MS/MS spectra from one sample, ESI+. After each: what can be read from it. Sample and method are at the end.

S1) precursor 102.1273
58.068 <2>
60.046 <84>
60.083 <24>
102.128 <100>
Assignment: Ion formula probably C6H16N+. Eluted at 4.4 min.

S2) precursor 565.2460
223.051 <23>
241.061 <4>
271.204 <5> = C19H27O+
279.113 <11>
297.123 <3>
335.176 <6>
397.059 <4> = C17H19O7P2+
453.121 <21> = C21H27O7P2+
509.185 <100> = C25H35O7P2+
565.246 <99> = C29H43O7P2+ (precursor)
Assignment: Ion formula probably C29H43O7P2+. Eluted at 4.7 min.

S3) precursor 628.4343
133.064 <6> = C9H9O+
177.090 <52>
374.233 <3>
415.229 <8>
423.379 <3>
543.341 <44> = C27H53NaO7P+
569.357 <65> = C29H55NaO7P+
602.413 <100>
610.445 <7>
611.429 <6>
Assignment: Likely the lipid PC O-24:1 (C32H64NO7P, [M+Na]+). A better scan would help confirm this. Eluted at 4.3 min.

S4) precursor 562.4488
133.062 <9>
177.090 <97> = C11H13O2+
327.179 <31>
334.242 <47> = C17H36NO3S+
338.236 <10> = C16H36NO4S+
352.251 <40> = C17H38NO4S+
526.367 <22>
526.413 <61>
544.443 <21> = C31H62NO4S+
562.448 <100> = C31H64NO5S+ (precursor)
Assignment: C31H64NO5S+; most likely C31H63NO5S as [M+H]+. No structure assigned. Likely class: Fatty Acyls. A better scan would help confirm this. Eluted at 4.3 min.
Structure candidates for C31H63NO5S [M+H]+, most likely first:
- 3-hydroxy-2-(tetradecanoylamino)heptadecane-1-sulfonic acid, CCCCCCCCCCCCCCC(O)C(CS(=O)(=O)O)NC(=O)CCCCCCCCCCCCC (23%)
- 3-hydroxy-2-(pentadecanoylamino)hexadecane-1-sulfonic acid, CCCCCCCCCCCCCCC(=O)NC(CS(=O)(=O)O)C(O)CCCCCCCCCCCCC (14%)
- something else (63%)

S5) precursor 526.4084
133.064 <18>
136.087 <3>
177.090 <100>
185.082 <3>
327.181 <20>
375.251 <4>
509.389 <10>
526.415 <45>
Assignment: Ion formula probably C28H57NNaO6+. This ion alone may not settle the call. Eluted at 4.3 min.

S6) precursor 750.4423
219.174 <1>
314.110 <2> = C14H17N3NaO4+
334.239 <2> = C20H32NO3+
532.277 <3>
545.348 <1>
562.421 <2>
580.434 <29>
586.452 <6>
604.456 <15> = C40H59N3Na+
750.443 <100> = C44H61N3NaO6+ (precursor)
Assignment: Tentatively CC(C)(C)c1cc(Cn2c(=O)n(Cc3cc(C(C)(C)C)c(O)c(C(C)(C)C)c3)c(=O)n(Cc3cc(C(C)(C)C)c(O)c(C(C)(C)C)c3)c2=O)ccc1O (C44H61N3O6, [M+Na]+). This ion alone may not settle the call. Eluted at 4.3 min.

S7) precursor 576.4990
279.232 <31> = C18H31O2+
334.239 <8> = C20H32NO3+
352.251 <11>
523.462 <5>
526.405 <14>
531.273 <5>
541.460 <10> = C36H61O3+
559.470 <100> = C36H63O4+
562.442 <32>
576.497 <46> = C36H66NO4+ (precursor)
Assignment: Ion formula probably C36H66NO4+. Eluted at 4.3 min.

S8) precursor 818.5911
184.073 <20> = C5H15NO4P+
334.240 <1>
352.251 <1>
588.446 <4>
606.447 <51> = C32H65NO7P+
718.502 <1>
800.580 <18> = C44H83NO9P+
818.591 <100> = C44H85NO10P+ (precursor)
Assignment: C44H85NO10P+; most likely C44H84NO10P as [M+H]+. No structure assigned. Likely class: Glycerophospholipids. Eluted at 4.4 min.
Structure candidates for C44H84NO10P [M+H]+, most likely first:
- CCCCCCCCCCCCCCCCOCC(COP(=O)([O-])OCC[N+](C)(C)C)OC(=O)CCCC=CCC1C(O)CC(O)C1C=CC(O)CCCCC (7%)
- CCCCCCCCCCCCCCC=COC(COC(=O)CCCCCCC1C(O)CC(O)C1C=CC(O)CCCCC)COP(=O)([O-])OCC[N+](C)(C)C (4%)
- something else (89%)

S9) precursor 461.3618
149.059 <8> = C9H9O2+
177.055 <4> = C10H9O3+
195.064 <11> = C10H11O4+
338.344 <6>
360.324 <100>
383.330 <42> = C27H43O+
383.401 <28>
425.337 <4> = C29H45O2+
443.351 <28> = C29H47O3+
461.363 <21> = C29H49O4+ (precursor)
Assignment: Ion formula probably C29H49O4+. Eluted at 4.5 min.
Structure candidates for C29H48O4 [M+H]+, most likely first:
- CC(=O)OC1CCC2(C)C3CCC4(C)C(C(C)CCCC(C)C)CCC4C3CC(=O)C2(O)C1 (14%)
- CC(=O)OC1CC2C3CCC(C(C)CCCC(C)C)C3(C)CCC2C2(C)CCC(=O)CC12O (11%)
- CC(=O)OC1CCC2(C)C3CCC4(C)C(C(C)CCCC(C)C)CCC4C3C(=O)CC2(O)C1 (5%)
- something else (70%)

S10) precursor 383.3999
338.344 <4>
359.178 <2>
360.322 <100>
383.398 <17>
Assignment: The ion is C24H51N2O+. A better scan would help confirm this. Much of the strong signal is not assigned to this ion. Eluted at 4.5 min.

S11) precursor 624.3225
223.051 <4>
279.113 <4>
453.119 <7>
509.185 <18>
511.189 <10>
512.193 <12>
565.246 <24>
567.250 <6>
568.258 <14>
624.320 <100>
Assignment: Neutral losses: C4H8 to 568.258, C3H9N to 565.246. No confident formula. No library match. Eluted at 4.8 min.

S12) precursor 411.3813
57.073 <4>
67.056 <8>
74.098 <7>
109.101 <52> = C8H13+
127.111 <10> = C8H15O+
267.270 <6>
338.339 <5>
393.371 <19> = C26H49O2+
394.290 <4>
411.382 <100> = C26H51O3+ (precursor)
Assignment: Ion formula probably C26H51O3+. A better scan would help confirm this. Eluted at 4.6 min.

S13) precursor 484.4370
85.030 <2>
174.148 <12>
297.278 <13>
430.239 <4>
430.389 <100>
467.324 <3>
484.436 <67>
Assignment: Ranked ion formulas (unconfirmed): C29H58NO4+ (score 0.74, explains 58%). If right, neutral C29H57NO4, [M+H]+. Assuming C29H58NO4+: assigned ions: 430.389 C25H52NO4+, 297.278 C19H37O2+, 174.148 C9H20NO2+. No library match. Eluted at 4.4 min.

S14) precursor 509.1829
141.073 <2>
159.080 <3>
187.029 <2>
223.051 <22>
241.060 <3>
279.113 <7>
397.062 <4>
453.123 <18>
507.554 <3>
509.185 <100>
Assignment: Likely metal adduct ion. Eluted at 4.7 min.

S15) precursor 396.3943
59.062 <100>
282.279 <2>
296.332 <5> = C20H42N+
303.301 <7>
303.318 <2>
321.315 <15> = C22H41O+
338.341 <89> = C22H44NO+
376.292 <6>
394.301 <3>
396.395 <19> = C24H50N3O+ (precursor)
Assignment: Ion formula probably C24H50N3O+. This ion alone may not settle the call. Eluted at 4.5 min.

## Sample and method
Organism: Mus musculus
Preparation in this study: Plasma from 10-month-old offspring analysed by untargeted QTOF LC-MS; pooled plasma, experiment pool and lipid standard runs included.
Treatment: maternal Western high-fat diet, no BPA
Material: plasma
Time: 10 months
Data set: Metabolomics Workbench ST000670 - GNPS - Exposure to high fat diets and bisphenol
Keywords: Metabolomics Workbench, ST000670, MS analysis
